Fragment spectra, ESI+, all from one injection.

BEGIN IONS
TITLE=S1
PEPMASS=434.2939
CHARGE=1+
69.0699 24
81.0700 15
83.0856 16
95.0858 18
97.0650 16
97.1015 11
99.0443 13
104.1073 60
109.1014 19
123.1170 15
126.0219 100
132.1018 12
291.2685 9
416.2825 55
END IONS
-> Tentatively the lipid FA 20:1;O amide of taurine (C22H43NO5S, [M+H]+). Estimated probability 0.74. It comes off at 427 s.
Peak formulas, by exact mass: 416.2825 C22H42NO4S+ loss of H2O; 291.2685 C20H35O+; 132.1018 C6H14NO2+; 126.0219 C2H8NO3S+; 123.1170 C9H15+; 109.1014 C8H13+; 104.1073 C5H14NO+; 99.0443 C5H7O2+; 97.1015 C7H13+; 97.0650 C6H9O+; 95.0858 C7H11+; 83.0856 C6H11+; 81.0700 C6H9+; 69.0699 C5H9+

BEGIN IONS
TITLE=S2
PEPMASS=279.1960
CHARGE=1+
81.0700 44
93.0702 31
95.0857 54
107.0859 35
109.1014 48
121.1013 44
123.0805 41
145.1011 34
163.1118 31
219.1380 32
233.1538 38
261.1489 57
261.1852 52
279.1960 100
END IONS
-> Ion formula C17H27O3+; adduct and structure open. Estimated probability 0.99. It comes off at 429 s.
Peak formulas, by exact mass: 279.1960 precursor; 261.1852 C17H25O2+ loss of H2O; 233.1538 C15H21O2+ loss of C2H6O; 219.1380 C14H19O2+ loss of C3H8O; 163.1118 C11H15O+; 145.1011 C11H13+; 109.1014 C8H13+; 107.0859 C8H11+; 95.0857 C7H11+; 93.0702 C7H9+; 81.0700 C6H9+

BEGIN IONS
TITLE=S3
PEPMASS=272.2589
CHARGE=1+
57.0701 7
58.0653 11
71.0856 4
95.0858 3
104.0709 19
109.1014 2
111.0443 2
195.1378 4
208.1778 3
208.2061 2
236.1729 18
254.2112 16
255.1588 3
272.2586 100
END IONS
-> Ion C16H34NO2+, likely [M+H]+ of C16H33NO2; structure open. Estimated probability 0.77. It comes off at 439 s.
Peak formulas, by exact mass: 272.2586 precursor; 208.2061 C14H26N+ loss of C2H8O2; 109.1014 C8H13+; 104.0709 C4H10NO2+; 95.0858 C7H11+; 71.0856 C5H11+; 58.0653 C3H8N+; 57.0701 C4H9+
Candidates for C16H33NO2 [M+H]+, with the chance of each: 2-(Dodecyldimethylammonio)acetate, CCCCCCCCCCCC[N+](C)(C)CC(=O)[O-], p=0.23; something else, p=0.77

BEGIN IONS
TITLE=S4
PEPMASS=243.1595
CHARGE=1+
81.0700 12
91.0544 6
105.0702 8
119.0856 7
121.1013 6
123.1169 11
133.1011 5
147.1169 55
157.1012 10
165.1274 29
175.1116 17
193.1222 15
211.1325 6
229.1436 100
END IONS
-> Tentatively the lipid FA 12:2;O2 methyl ester (C13H22O4, [M+H]+). Estimated probability 0.55. It comes off at 442 s.
Peak formulas, by exact mass: 229.1436 C12H21O4+ loss of CH2; 211.1325 C12H19O3+ loss of CH4O; 193.1222 C12H17O2+ loss of CH6O2; 175.1116 C12H15O+ loss of CH8O3; 165.1274 C11H17O+ loss of C2H6O3; 157.1012 C12H13+ loss of CH10O4; 147.1169 C11H15+ loss of C2H8O4; 133.1011 C10H13+; 123.1169 C9H15+; 119.0856 C9H11+; 105.0702 C8H9+; 91.0544 C7H7+; 81.0700 C6H9+

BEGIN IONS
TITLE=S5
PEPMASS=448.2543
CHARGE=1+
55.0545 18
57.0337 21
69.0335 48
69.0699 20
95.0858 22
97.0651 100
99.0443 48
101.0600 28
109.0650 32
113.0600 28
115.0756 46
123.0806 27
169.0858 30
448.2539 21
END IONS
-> Formula candidates: C21H38NO9+ 0.84. If C21H38NO9+: peaks explained: 169.0858 C9H13O3+, 115.0756 C6H11O2+, 113.0600 C6H9O2+, 109.0650 C7H9O+, 101.0600 C5H9O2+, 99.0443 C5H7O2+, 97.0651 C6H9O+, 95.0858 C7H11+, 69.0699 C5H9+, 69.0335 C4H5O+, 57.0337 C3H5O+, 55.0545 C4H7+. It comes off at 453 s.

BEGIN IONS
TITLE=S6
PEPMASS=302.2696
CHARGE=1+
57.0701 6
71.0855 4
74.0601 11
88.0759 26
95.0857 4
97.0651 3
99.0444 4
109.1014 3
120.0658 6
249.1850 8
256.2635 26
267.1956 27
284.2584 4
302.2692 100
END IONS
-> Ion formula C17H36NO3+; adduct and structure open. Estimated probability 1.00. It comes off at 456 s.
Peak formulas, by exact mass: 302.2692 precursor; 284.2584 C17H34NO2+ loss of H2O; 256.2635 C16H34NO+ loss of CH2O2; 120.0658 C4H10NO3+; 109.1014 C8H13+; 99.0444 C5H7O2+; 97.0651 C6H9O+; 95.0857 C7H11+; 88.0759 C4H10NO+; 74.0601 C3H8NO+; 71.0855 C5H11+; 57.0701 C4H9+

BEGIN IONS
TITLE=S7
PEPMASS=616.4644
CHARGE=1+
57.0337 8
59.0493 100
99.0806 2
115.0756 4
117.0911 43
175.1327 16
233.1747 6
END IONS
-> Likely PPG (10), CC(O)COC(C)COC(C)COC(C)COC(C)COC(C)COC(C)COC(C)COC(C)COC(C)CO (C30H62O11, [M+NH4]+). Estimated probability 0.81. It comes off at 457 s.
Peak formulas, by exact mass: 233.1747 C12H25O4+; 175.1327 C9H19O3+; 117.0911 C6H13O2+; 59.0493 C3H7O+; 57.0337 C3H5O+
Candidates for C30H62O11 [M+NH4]+, with the chance of each: PPG (10), CC(O)COC(C)COC(C)COC(C)COC(C)COC(C)COC(C)COC(C)COC(C)COC(C)CO, p=0.81; CC(O)COC(C)COC(C)COC(C)COC(C)COCC(C)OCC(C)OCC(C)OCC(C)OCC(C)O, p=0.06; something else, p=0.13

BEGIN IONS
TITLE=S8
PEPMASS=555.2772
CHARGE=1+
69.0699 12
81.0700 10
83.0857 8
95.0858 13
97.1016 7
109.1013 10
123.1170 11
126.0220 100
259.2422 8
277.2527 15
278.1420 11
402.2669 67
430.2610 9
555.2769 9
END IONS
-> Ion C24H47N2O8S2+, likely [M+H]+ of C24H46N2O8S2; structure open. Estimated probability 0.76. It comes off at 457 s.
Peak formulas, by exact mass: 555.2769 precursor; 430.2610 C22H40NO5S+; 402.2669 C21H40NO4S+; 278.1420 C12H24NO4S+; 277.2527 C19H33O+; 259.2422 C19H31+; 126.0220 C2H8NO3S+; 123.1170 C9H15+; 109.1013 C8H13+; 97.1016 C7H13+; 95.0858 C7H11+; 83.0857 C6H11+; 81.0700 C6H9+; 69.0699 C5H9+

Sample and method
Source given for the study: environmental samples
Acquired on: Q Exactive
Material: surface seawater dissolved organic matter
Setting: pier surface seawater
Extract: solid phase extraction (PPL)
Method: positive mode, MS2 DDA, Q Exactive
Data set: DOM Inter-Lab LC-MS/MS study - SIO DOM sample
